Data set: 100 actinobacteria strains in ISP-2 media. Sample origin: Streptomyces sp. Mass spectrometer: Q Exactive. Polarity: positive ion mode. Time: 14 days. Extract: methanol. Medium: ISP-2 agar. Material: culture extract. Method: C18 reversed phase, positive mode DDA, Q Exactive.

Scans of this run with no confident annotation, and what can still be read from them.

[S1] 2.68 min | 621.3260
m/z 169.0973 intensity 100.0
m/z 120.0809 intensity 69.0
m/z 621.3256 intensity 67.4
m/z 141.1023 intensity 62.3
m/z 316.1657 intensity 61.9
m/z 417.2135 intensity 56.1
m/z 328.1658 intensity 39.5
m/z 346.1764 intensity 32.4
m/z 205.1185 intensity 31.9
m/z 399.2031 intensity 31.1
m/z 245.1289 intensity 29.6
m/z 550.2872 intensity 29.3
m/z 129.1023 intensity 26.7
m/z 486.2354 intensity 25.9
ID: Ion formula probably C29H45N6O9+.
Fragment ions: 120.0809 = C8H10N+; 141.1023 = C7H13N2O+; 169.0973 = C8H13N2O2+; 205.1185 = C8H17N2O4+; 245.1289 = C14H17N2O2+; 316.1657 = C17H22N3O3+; 328.1658 = C18H22N3O3+; 346.1764 = C18H24N3O4+; 486.2354 = C24H32N5O6+ (C5H13NO3 lost); 550.2872 = C26H40N5O8+ (C3H5NO lost); 621.3256 = C29H45N6O9+ precursor

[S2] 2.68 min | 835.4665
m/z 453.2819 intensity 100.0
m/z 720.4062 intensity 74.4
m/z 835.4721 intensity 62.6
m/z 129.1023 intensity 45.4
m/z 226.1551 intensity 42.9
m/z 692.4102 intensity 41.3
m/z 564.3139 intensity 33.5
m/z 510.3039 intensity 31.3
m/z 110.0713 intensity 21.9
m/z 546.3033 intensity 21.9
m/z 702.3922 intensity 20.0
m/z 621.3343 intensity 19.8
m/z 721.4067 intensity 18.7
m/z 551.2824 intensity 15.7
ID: Ion formula probably C38H63N10O11+.
Fragment ions: 110.0713 = C5H8N3+; 226.1551 = C11H20N3O2+; 835.4721 = C38H63N10O11+ precursor

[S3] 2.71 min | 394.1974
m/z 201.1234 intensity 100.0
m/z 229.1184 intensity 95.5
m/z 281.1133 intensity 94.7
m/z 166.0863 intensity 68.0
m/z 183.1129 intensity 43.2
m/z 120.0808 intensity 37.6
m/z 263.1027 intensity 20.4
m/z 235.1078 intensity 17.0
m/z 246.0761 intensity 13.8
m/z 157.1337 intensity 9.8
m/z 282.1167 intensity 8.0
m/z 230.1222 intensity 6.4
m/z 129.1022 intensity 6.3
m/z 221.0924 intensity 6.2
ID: [M+H]+ of C19H27N3O6; a weak lead is Leu-Asp-Phe, CC(C)CC(N)C(=O)NC(CC(=O)O)C(=O)NC(Cc1ccccc1)C(=O)O or something close to it.
Fragment ions: 120.0808 = C8H10N+; 157.1337 = C8H17N2O+; 166.0863 = C9H12NO2+; 183.1129 = C9H15N2O2+; 201.1234 = C9H17N2O3+ (C10H11NO3 lost); 221.0924 = C11H13N2O3+ (C8H15NO3 lost); 229.1184 = C10H17N2O4+ (C9H11NO2 lost); 235.1078 = C12H15N2O3+ (C7H13NO3 lost); 246.0761 = C13H12NO4+ (C6H16N2O2 lost); 263.1027 = C13H15N2O4+ (C6H13NO2 lost); 281.1133 = C13H17N2O5+ (C6H11NO lost)

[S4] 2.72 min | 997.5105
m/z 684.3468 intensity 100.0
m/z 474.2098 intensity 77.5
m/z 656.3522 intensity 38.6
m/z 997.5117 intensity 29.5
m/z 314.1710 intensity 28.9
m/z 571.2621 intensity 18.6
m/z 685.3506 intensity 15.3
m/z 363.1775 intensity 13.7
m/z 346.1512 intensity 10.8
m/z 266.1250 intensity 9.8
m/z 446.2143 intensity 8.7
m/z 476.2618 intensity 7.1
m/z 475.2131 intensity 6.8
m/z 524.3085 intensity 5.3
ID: Ion C46H69N12O13+, likely [M+H]+ of C46H68N12O13; structure open.
Structure candidates for C46H68N12O13 [M+H]+, most likely first: CC(C)CC(NC(=O)C1CCCN1C(=O)C(CCC(N)=O)NC(=O)C(Cc1cnc[nH]1)NC(=O)C1CCCN1C(=O)C1CCC(=O)N1)C(=O)N1CCCC1C(=O)N1CCCC1C(=O)NC(C(=O)O)C(C)O (in silico), p=8%; CCC(C)C(NC(=O)C1CCCN1C(=O)C(CCC(N)=O)NC(=O)C(Cc1cnc[nH]1)NC(=O)C1CCCN1C(=O)C1CCC(=O)N1)C(=O)N1CCCC1C(=O)N1CCCC1C(=O)NC(C(=O)O)C(C)O (in silico), p=3%; none of these, p=89%
Fragment ions: 266.1250 = C11H16N5O3+; 997.5117 = C46H69N12O13+ precursor

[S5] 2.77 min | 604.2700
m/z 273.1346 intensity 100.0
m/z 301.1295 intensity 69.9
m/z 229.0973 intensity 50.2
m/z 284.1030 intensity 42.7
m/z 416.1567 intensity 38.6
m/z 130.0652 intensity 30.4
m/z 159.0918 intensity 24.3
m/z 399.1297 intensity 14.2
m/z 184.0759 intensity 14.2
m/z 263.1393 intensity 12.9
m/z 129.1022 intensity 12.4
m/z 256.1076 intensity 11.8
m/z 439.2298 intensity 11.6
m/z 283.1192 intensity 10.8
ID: Low-mass fragments fit 159.0918 C10H11N2+, 130.0652 C9H8N+. Commonly read as 159.0918 (tryptophan immonium), 130.0652 (indole methylene), though other structures fit.

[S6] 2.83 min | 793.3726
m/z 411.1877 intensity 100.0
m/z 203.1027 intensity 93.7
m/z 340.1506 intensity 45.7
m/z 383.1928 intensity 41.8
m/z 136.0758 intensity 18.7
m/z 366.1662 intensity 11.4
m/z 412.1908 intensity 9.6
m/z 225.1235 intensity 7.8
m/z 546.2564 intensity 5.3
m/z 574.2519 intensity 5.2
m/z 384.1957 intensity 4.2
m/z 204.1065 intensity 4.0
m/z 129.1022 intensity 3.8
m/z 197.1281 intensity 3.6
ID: Ion C35H53N8O13+, likely [M+NH4]+ of C35H49N7O13; structure open.
Fragment ions: 136.0758 = C8H10NO+; 203.1027 = C8H15N2O4+; 225.1235 = C11H17N2O3+

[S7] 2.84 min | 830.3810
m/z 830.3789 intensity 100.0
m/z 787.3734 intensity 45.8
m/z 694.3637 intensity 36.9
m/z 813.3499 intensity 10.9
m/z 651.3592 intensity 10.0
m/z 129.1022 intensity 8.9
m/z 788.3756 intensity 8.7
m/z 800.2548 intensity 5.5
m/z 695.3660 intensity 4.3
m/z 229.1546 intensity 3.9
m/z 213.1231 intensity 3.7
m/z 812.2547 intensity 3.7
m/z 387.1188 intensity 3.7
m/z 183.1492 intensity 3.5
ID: Precursor loses HNCO to 787.3734.

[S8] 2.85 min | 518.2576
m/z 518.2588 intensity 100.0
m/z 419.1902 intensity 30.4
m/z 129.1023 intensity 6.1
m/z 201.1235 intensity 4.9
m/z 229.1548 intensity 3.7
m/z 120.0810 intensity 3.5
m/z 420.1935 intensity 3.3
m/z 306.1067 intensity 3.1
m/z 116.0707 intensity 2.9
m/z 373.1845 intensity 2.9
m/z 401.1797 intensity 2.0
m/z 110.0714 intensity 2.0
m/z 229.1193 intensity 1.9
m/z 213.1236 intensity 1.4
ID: Ion C23H37N5NaO7+, likely [M+Na]+ of C23H37N5O7; structure open.
Structure candidates for C23H37N5O7 [M+Na]+, most likely first: CC(C)CC(NC(=O)C1CCCN1C(=O)CNC(=O)C1CCC(=O)N1)C(=O)NC(C(=O)O)C(C)C (in silico), p=6%; CCC(C)C(NC(=O)C1CCCN1C(=O)CNC(=O)C1CCC(=O)N1)C(=O)NC(C(=O)O)C(C)C (in silico), p=6%; none of these, p=88%
Fragment ions: 110.0714 = C5H8N3+; 116.0707 = C5H10NO2+; 120.0810 = C8H10N+; 201.1235 = C9H17N2O3+; 213.1236 = C10H17N2O3+; 229.1548 = C11H21N2O3+; 306.1067 = C12H17N3NaO5+; 373.1845 = C17H26N4NaO4+ (C6H11NO3 lost); 401.1797 = C18H26N4NaO5+ (C5H11NO2 lost); 419.1902 = C18H28N4NaO6+ (C5H9NO lost); 518.2588 = C23H37N5NaO7+ precursor

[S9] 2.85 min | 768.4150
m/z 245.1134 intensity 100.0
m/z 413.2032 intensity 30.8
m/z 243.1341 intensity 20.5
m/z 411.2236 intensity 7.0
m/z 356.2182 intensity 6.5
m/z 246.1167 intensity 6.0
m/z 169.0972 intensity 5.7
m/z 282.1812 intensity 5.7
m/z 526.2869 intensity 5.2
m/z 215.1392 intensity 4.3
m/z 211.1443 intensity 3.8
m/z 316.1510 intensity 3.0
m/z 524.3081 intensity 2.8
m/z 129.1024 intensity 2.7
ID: Ion formula probably C35H58N7O12+.
Fragment ions: 169.0972 = C8H13N2O2+; 215.1392 = C10H19N2O3+; 282.1812 = C14H24N3O3+

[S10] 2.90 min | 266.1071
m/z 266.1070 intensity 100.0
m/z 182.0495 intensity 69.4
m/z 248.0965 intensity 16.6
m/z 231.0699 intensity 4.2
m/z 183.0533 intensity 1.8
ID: Likely CSc1nc(NCC=C(C)CO)c2[nH]cnc2n1 (C11H15N5OS, [M+H]+). Class: Imidazopyrimidines.
Structure candidates for C11H15N5OS [M+H]+, most likely first: CSc1nc(NCC=C(C)CO)c2[nH]cnc2n1, p=80%; none of these, p=20%
Fragment ions: 182.0495 = C6H8N5S+ from *Nc1nc(SC)nc2nc[nH]c12; 231.0699 = C11H11N4S+ (H2O + NH3 lost); 248.0965 = C11H14N5S+ (H2O lost); 266.1070 = C11H16N5OS+ precursor

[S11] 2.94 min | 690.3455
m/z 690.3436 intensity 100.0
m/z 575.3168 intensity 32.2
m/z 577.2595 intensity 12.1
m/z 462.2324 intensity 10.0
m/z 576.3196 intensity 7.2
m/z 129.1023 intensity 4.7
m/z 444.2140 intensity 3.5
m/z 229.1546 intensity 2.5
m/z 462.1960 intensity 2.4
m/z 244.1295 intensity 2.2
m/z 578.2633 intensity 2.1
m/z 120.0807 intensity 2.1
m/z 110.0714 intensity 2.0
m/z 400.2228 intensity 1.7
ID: Ion formula probably C30H49N7NaO10+.
Fragment ions: 110.0714 = C5H8N3+; 120.0807 = C8H10N+; 229.1546 = C11H21N2O3+; 444.2140 = C23H30N3O6+; 690.3436 = C30H49N7NaO10+ precursor

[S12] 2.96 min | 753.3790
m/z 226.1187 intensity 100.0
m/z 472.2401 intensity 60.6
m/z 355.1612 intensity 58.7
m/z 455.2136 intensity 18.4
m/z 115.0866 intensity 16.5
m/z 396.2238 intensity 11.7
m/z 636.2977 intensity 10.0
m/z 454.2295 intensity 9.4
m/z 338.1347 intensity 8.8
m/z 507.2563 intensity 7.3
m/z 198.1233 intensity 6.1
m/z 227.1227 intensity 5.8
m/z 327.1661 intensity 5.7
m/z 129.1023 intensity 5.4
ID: Ion C33H53N8O12+, likely [M+H]+ of C33H52N8O12; structure open.
Fragment ions: 115.0866 = C5H11N2O+; 198.1233 = C9H16N3O2+; 226.1187 = C10H16N3O3+; 636.2977 = C28H42N7O10+ (C5H11NO2 lost)

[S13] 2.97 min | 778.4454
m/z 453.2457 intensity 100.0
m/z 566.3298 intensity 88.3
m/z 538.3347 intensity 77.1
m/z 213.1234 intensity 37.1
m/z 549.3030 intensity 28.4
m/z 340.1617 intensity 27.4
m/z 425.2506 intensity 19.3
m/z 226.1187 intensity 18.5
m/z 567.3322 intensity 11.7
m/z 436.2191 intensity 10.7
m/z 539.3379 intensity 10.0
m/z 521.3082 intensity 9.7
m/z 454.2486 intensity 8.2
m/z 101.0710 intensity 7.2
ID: [M+H]+ of C36H59N9O10; a weak lead is CCC(C)C(NC(=O)C(CC(N)=O)NC(=O)C(CCC(N)=O)NC(=O)C1CCCN1C(=O)C(N)CC(C)C)C(=O)N1CCCC1C(=O)N1CCCC1C(=O)O or something close to it. Class: Polypeptides.
Structure candidates for C36H59N9O10 [M+H]+, most likely first: CCC(C)C(NC(=O)C(CC(N)=O)NC(=O)C(CCC(N)=O)NC(=O)C1CCCN1C(=O)C(N)CC(C)C)C(=O)N1CCCC1C(=O)N1CCCC1C(=O)O, p=24%; none of these, p=76%
Fragment ions: 101.0710 = C4H9N2O+; 213.1234 = C10H17N2O3+; 226.1187 = C10H16N3O3+

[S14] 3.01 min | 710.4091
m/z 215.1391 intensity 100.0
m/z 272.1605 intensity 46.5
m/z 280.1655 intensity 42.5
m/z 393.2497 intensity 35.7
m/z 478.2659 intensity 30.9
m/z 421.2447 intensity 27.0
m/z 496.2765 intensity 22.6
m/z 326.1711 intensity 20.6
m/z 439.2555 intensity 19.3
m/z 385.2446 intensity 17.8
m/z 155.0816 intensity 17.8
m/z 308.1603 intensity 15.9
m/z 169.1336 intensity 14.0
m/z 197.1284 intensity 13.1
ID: [M+H]+ of C33H55N7O10; a weak lead is CC(C)CC(NC(=O)C(NC(=O)C1CCCN1C(=O)C(N)CCC(=O)O)C(C)C)C(=O)NCC(=O)N1CCCC1C(=O)NC(C(=O)O)C(C)C or something close to it. Class: Polypeptides.
Structure candidates for C33H55N7O10 [M+H]+, most likely first: CC(C)CC(NC(=O)C(NC(=O)C1CCCN1C(=O)C(N)CCC(=O)O)C(C)C)C(=O)NCC(=O)N1CCCC1C(=O)NC(C(=O)O)C(C)C, p=65%; none of these, p=35%
Fragment ions: 155.0816 = C7H11N2O2+; 169.1336 = C9H17N2O+; 197.1284 = C10H17N2O2+; 215.1391 = C10H19N2O3+; 280.1655 = C14H22N3O3+; 496.2765 = C23H38N5O7+

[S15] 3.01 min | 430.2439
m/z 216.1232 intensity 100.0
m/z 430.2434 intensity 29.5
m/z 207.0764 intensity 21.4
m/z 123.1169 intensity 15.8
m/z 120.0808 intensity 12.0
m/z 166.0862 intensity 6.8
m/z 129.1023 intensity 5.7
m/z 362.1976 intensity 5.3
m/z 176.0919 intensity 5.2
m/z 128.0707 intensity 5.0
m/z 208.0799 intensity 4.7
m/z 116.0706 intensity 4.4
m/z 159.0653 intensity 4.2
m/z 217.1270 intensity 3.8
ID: Likely COC(=O)CCC(=O)OCCN1C(C)(C)CC(OC(=O)CCC(=O)OC)CC1(C)C (C21H35NO8, [M+H]+). This scan alone may not settle the call.
Structure candidates for C21H35NO8 [M+H]+, most likely first: COC(=O)CCC(=O)OCCN1C(C)(C)CC(OC(=O)CCC(=O)OC)CC1(C)C, p=72%; none of these, p=28%
Fragment ions: 116.0706 = C5H10NO2+; 120.0808 = C8H10N+; 123.1169 = C9H15+; 128.0707 = C6H10NO2+; 159.0653 = C7H11O4+ from *CCOC(=O)CCC(=O)OC; 166.0862 = C9H12NO2+; 176.0919 = C7H14NO4+; 216.1232 = C10H18NO4+; 362.1976 = C20H28NO5+ (CH8O3 lost); 430.2434 = C21H36NO8+ precursor

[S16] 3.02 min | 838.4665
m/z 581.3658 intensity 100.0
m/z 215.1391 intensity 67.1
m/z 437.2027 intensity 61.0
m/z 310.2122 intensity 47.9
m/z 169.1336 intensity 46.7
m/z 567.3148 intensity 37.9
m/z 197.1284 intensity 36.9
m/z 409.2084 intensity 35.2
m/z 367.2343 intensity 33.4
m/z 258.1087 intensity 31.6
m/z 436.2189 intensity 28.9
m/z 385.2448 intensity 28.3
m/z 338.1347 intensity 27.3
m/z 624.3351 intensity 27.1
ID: [M+H]+ of C38H63N9O12; a weak lead is CC(C)CC(NC(=O)C(NC(=O)C1CCCN1C(=O)C(CCC(=O)O)NC(=O)C(N)CCC(N)=O)C(C)C)C(=O)NCC(=O)N1CCCC1C(=O)NC(C(=O)O)C(C)C or something close to it.
Structure candidates for C38H63N9O12 [M+H]+, most likely first: CC(C)CC(NC(=O)C(NC(=O)C1CCCN1C(=O)C(CCC(=O)O)NC(=O)C(N)CCC(N)=O)C(C)C)C(=O)NCC(=O)N1CCCC1C(=O)NC(C(=O)O)C(C)C, p=30%; none of these, p=70%
Fragment ions: 169.1336 = C9H17N2O+; 197.1284 = C10H17N2O2+; 215.1391 = C10H19N2O3+; 310.2122 = C16H28N3O3+

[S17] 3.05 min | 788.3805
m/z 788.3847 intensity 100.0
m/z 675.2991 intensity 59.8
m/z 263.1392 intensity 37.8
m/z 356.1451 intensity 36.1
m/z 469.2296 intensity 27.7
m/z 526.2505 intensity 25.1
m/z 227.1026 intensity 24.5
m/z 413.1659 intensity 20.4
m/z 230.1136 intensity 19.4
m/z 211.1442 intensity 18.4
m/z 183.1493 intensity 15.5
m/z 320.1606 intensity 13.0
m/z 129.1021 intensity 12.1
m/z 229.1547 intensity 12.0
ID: Ion C37H54N7O12+, likely [M+H]+ of C37H53N7O12; structure open.
Structure candidates for C37H53N7O12 [M+H]+, most likely first: CCC(C)C(N)C(=O)N1CCCC1C(=O)NC(CCC(=O)O)C(=O)NC(CCC(=O)O)C(=O)NCC(=O)N1CCCC1C(=O)NC(Cc1ccccc1)C(=O)O (in silico), p=13%; none of these, p=87%
Fragment ions: 183.1493 = C10H19N2O+; 211.1442 = C11H19N2O2+; 227.1026 = C10H15N2O4+; 229.1547 = C11H21N2O3+; 263.1392 = C14H19N2O3+; 526.2505 = C23H36N5O9+; 788.3847 = C37H54N7O12+ precursor

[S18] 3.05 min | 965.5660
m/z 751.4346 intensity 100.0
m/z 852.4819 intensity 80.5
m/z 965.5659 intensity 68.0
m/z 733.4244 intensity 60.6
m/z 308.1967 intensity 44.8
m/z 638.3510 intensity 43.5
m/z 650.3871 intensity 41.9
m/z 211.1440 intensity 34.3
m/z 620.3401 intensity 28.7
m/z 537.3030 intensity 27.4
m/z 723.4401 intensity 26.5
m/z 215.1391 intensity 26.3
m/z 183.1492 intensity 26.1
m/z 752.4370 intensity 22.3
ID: Ion C45H77N10O13+, likely [M+H]+ of C45H76N10O13; structure open. Class: Polypeptides.
Structure candidates for C45H76N10O13 [M+H]+, most likely first: CCC(C)C(N)C(=O)N1CCCC1C(=O)N1CCCC1C(=O)NC(CC(C)C)C(=O)NC(C(=O)NC(CCC(N)=O)C(=O)NC(C(=O)N1CCCC1C(=O)NC(C(=O)O)C(C)C)C(C)O)C(C)O, p=51%; none of these, p=49%
Fragment ions: 183.1492 = C10H19N2O+; 211.1440 = C11H19N2O2+; 215.1391 = C10H19N2O3+; 308.1967 = C16H26N3O3+; 965.5659 = C45H77N10O13+ precursor

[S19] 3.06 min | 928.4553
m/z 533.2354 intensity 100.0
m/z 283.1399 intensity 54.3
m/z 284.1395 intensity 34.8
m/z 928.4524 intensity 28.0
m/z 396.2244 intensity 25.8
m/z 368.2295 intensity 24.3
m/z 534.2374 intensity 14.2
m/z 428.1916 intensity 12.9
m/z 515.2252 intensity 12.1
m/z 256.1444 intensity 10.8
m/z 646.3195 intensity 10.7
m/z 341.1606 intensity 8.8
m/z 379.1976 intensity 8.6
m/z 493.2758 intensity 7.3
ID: Ion formula probably C42H62N11O13+.
Fragment ions: 256.1444 = C15H18N3O+; 284.1395 = C16H18N3O2+; 928.4524 = C42H62N11O13+ precursor

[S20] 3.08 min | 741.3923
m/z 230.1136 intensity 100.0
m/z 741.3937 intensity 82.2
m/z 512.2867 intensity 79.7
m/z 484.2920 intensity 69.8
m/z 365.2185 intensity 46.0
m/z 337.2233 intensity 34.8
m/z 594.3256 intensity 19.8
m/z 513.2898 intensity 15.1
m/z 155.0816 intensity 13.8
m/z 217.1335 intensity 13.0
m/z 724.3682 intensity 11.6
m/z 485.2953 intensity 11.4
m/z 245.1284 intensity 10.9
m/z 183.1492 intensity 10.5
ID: [M+H]+ of C36H52N8O9; a weak lead is CCC(C)C(NC(=O)C1CCCN1C(=O)CNC(=O)C1CCCN1C(=O)C(N)Cc1ccccc1)C(=O)N1CCCC1C(=O)NC(CC(N)=O)C(=O)O or something close to it.
Structure candidates for C36H52N8O9 [M+H]+, most likely first: CCC(C)C(NC(=O)C1CCCN1C(=O)CNC(=O)C1CCCN1C(=O)C(N)Cc1ccccc1)C(=O)N1CCCC1C(=O)NC(CC(N)=O)C(=O)O, p=55%; CC(C)CC(NC(=O)C1CCCN1C(=O)CNC(=O)C1CCCN1C(=O)C(N)Cc1ccccc1)C(=O)N1CCCC1C(=O)NC(CC(N)=O)C(=O)O (in silico), p=3%; none of these, p=42%
Fragment ions: 155.0816 = C7H11N2O2+; 183.1492 = C10H19N2O+; 217.1335 = C13H17N2O+; 245.1284 = C14H17N2O2+; 724.3682 = C36H50N7O9+ (NH3 lost); 741.3937 = C36H53N8O9+ precursor

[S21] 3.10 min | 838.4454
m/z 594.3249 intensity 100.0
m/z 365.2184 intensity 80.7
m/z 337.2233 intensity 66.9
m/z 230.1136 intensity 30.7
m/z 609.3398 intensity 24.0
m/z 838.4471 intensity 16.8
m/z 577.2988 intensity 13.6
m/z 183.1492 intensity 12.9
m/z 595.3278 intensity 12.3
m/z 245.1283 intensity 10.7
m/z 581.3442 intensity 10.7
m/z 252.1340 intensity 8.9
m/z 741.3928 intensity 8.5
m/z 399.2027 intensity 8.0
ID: [M+H]+ of C41H59N9O10; a weak lead is CCC(C)C(NC(=O)C1CCCN1C(=O)CNC(=O)C1CCCN1C(=O)C(Cc1ccccc1)NC(=O)C1CCCN1)C(=O)N1CCCC1C(=O)NC(CC(N)=O)C(=O)O or something close to it. Class: Peptidomimetics.
Structure candidates for C41H59N9O10 [M+H]+, most likely first: CCC(C)C(NC(=O)C1CCCN1C(=O)CNC(=O)C1CCCN1C(=O)C(Cc1ccccc1)NC(=O)C1CCCN1)C(=O)N1CCCC1C(=O)NC(CC(N)=O)C(=O)O, p=51%; CC(C)CC(NC(=O)C1CCCN1C(=O)CNC(=O)C1CCCN1C(=O)C(Cc1ccccc1)NC(=O)C1CCCN1)C(=O)N1CCCC1C(=O)NC(CC(N)=O)C(=O)O (in silico), p=5%; none of these, p=44%
Fragment ions: 183.1492 = C10H19N2O+; 230.1136 = C9H16N3O4+; 245.1283 = C14H17N2O2+; 252.1340 = C12H18N3O3+; 741.3928 = C36H53N8O9+ (C5H7NO lost); 838.4471 = C41H60N9O10+ precursor

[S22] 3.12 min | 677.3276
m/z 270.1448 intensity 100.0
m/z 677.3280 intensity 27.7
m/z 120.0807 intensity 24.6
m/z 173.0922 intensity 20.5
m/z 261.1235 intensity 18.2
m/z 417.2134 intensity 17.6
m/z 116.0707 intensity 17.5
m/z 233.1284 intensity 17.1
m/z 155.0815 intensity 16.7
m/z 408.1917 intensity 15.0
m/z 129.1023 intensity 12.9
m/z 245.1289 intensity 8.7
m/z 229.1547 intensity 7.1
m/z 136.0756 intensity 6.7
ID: [M+H]+ of C35H44N6O8; probably NC(Cc1ccc(O)cc1)C(=O)N1CCCC1C(=O)NC(Cc1ccccc1)C(=O)N1CCCC1C(=O)NCC(=O)N1CCCC1C(=O)O or a near isomer.
Structure candidates for C35H44N6O8 [M+H]+, most likely first: NC(Cc1ccc(O)cc1)C(=O)N1CCCC1C(=O)NC(Cc1ccccc1)C(=O)N1CCCC1C(=O)NCC(=O)N1CCCC1C(=O)O, p=71%; none of these, p=29%
Fragment ions: 116.0707 = C5H10NO2+; 120.0807 = C8H10N+; 136.0756 = C8H10NO+; 155.0815 = C7H11N2O2+; 173.0922 = C7H13N2O3+; 229.1547 = C11H21N2O3+; 233.1284 = C13H17N2O2+; 245.1289 = C14H17N2O2+; 261.1235 = C14H17N2O3+; 270.1448 = C12H20N3O4+; 408.1917 = C23H26N3O4+; 417.2134 = C21H29N4O5+; 677.3280 = C35H45N6O8+ precursor

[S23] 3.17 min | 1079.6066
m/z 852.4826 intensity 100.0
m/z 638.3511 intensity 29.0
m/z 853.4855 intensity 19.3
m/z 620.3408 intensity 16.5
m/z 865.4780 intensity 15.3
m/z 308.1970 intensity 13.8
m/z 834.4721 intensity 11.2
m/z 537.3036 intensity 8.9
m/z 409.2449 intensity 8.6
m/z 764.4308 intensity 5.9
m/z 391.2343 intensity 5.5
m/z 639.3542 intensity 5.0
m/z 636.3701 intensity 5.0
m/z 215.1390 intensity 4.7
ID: [M+H]+ of C49H82N12O15; a weak lead is CCC(C)C(NC(=O)C(N)CC(N)=O)C(=O)N1CCCC1C(=O)N1CCCC1C(=O)NC(CC(C)C)C(=O)NC(C(=O)NC(CCC(N)=O)C(=O)NC(C(=O)N1CCCC1C(=O)NC(C(=O)O)C(C)C)C(C)O)C(C)O or something close to it. Class: Polypeptides.
Structure candidates for C49H82N12O15 [M+H]+, most likely first: CCC(C)C(NC(=O)C(N)CC(N)=O)C(=O)N1CCCC1C(=O)N1CCCC1C(=O)NC(CC(C)C)C(=O)NC(C(=O)NC(CCC(N)=O)C(=O)NC(C(=O)N1CCCC1C(=O)NC(C(=O)O)C(C)C)C(C)O)C(C)O, p=23%; none of these, p=77%
Fragment ions: 215.1390 = C10H19N2O3+; 308.1970 = C16H26N3O3+

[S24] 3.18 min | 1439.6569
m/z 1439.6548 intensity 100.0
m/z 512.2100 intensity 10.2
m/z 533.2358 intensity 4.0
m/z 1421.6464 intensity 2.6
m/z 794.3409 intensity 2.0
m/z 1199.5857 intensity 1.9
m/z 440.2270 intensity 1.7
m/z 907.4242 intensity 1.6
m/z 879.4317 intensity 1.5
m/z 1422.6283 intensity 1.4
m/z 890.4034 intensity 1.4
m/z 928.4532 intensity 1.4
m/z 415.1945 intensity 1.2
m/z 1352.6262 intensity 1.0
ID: Precursor loses NH3 to 1422.6283, H2O to 1421.6464.

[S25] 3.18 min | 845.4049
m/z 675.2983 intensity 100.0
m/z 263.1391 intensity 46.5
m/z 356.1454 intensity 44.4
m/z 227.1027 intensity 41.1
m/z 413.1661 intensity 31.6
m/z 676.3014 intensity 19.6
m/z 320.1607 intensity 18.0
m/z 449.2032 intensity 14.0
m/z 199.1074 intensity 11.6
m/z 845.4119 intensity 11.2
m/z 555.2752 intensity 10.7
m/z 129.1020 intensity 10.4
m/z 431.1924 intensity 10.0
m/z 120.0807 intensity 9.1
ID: Ion C39H57N8O13+, likely [M+H]+ of C39H56N8O13; structure open.
Fragment ions: 120.0807 = C8H10N+; 199.1074 = C9H15N2O3+; 263.1391 = C14H19N2O3+; 845.4119 = C39H57N8O13+ precursor

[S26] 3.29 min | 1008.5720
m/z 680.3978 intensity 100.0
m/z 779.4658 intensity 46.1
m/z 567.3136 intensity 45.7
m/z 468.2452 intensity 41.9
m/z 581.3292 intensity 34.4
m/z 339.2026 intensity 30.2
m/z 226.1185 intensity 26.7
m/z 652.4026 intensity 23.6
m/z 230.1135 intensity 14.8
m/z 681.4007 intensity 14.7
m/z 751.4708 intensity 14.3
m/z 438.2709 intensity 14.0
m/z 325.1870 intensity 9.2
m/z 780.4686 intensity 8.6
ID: [M+H]+ of C46H77N11O14; a weak lead is CCC(C)C(NC(=O)C(CCC(=O)O)NC(=O)C(CC(C)C)NC(=O)C(CCC(N)=O)NC(=O)C1CCCN1C(=O)C(N)C(C)C)C(=O)NC(C(=O)N1CCCC1C(=O)NC(CC(N)=O)C(=O)O)C(C)C or something close to it.
Structure candidates for C46H77N11O14 [M+H]+, most likely first: CCC(C)C(NC(=O)C(CCC(=O)O)NC(=O)C(CC(C)C)NC(=O)C(CCC(N)=O)NC(=O)C1CCCN1C(=O)C(N)C(C)C)C(=O)NC(C(=O)N1CCCC1C(=O)NC(CC(N)=O)C(=O)O)C(C)C, p=26%; none of these, p=74%
Fragment ions: 226.1185 = C10H16N3O3+; 230.1135 = C9H16N3O4+

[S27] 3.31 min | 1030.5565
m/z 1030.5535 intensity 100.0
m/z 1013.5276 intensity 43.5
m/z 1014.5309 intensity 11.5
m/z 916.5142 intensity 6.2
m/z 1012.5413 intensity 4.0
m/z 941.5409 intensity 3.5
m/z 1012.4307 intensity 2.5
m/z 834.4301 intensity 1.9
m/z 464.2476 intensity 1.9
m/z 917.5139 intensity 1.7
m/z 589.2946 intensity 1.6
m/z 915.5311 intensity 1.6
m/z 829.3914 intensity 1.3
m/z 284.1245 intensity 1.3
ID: [M+Na]+ of C46H77N11O14; a weak lead is CCC(C)C(NC(=O)C(CCC(=O)O)NC(=O)C(CC(C)C)NC(=O)C(CCC(N)=O)NC(=O)C1CCCN1C(=O)C(N)C(C)C)C(=O)NC(C(=O)N1CCCC1C(=O)NC(CC(N)=O)C(=O)O)C(C)C or something close to it. This ion alone may not settle the call.
Fragment ions: 1012.5413 = C46H75N11NaO13+ (H2O lost); 1013.5276 = C46H74N10NaO14+ (NH3 lost); 1030.5535 = C46H77N11NaO14+ precursor

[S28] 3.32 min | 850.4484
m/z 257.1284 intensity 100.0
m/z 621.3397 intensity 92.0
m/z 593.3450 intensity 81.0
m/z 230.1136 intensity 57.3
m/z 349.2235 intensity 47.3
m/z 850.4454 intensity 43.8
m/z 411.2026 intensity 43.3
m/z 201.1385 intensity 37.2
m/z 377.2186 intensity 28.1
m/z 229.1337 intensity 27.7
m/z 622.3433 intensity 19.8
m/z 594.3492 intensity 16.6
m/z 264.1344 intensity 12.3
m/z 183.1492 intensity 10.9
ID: Ion formula probably C42H60N9O10+.
Fragment ions: 183.1492 = C10H19N2O+; 201.1385 = C13H17N2+; 229.1337 = C14H17N2O+; 230.1136 = C9H16N3O4+; 257.1284 = C15H17N2O2+; 264.1344 = C13H18N3O3+; 850.4454 = C42H60N9O10+ precursor

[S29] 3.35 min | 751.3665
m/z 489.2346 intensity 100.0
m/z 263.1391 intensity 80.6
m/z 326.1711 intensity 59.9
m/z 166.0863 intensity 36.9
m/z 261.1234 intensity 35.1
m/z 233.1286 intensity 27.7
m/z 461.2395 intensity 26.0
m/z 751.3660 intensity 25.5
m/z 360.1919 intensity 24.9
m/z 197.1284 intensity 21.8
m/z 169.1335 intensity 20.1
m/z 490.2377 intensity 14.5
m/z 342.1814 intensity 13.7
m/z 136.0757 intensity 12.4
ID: [M+H]+ of C38H50N6O10; probably CC(C)C(NC(=O)C1CCCN1C(=O)C(N)Cc1ccc(O)cc1)C(=O)NC(CCC(=O)O)C(=O)N1CCCC1C(=O)NC(Cc1ccccc1)C(=O)O or a near isomer. Class: Carboxylic acids and derivatives.
Structure candidates for C38H50N6O10 [M+H]+, most likely first: CC(C)C(NC(=O)C1CCCN1C(=O)C(N)Cc1ccc(O)cc1)C(=O)NC(CCC(=O)O)C(=O)N1CCCC1C(=O)NC(Cc1ccccc1)C(=O)O, p=79%; none of these, p=21%
Fragment ions: 136.0757 = C8H10NO+; 166.0863 = C9H12NO2+; 169.1335 = C9H17N2O+; 197.1284 = C10H17N2O2+; 233.1286 = C13H17N2O2+; 261.1234 = C14H17N2O3+; 263.1391 = C14H19N2O3+; 326.1711 = C15H24N3O5+; 342.1814 = C19H24N3O3+; 360.1919 = C19H26N3O4+; 489.2346 = C24H33N4O7+; 751.3660 = C38H51N6O10+ precursor
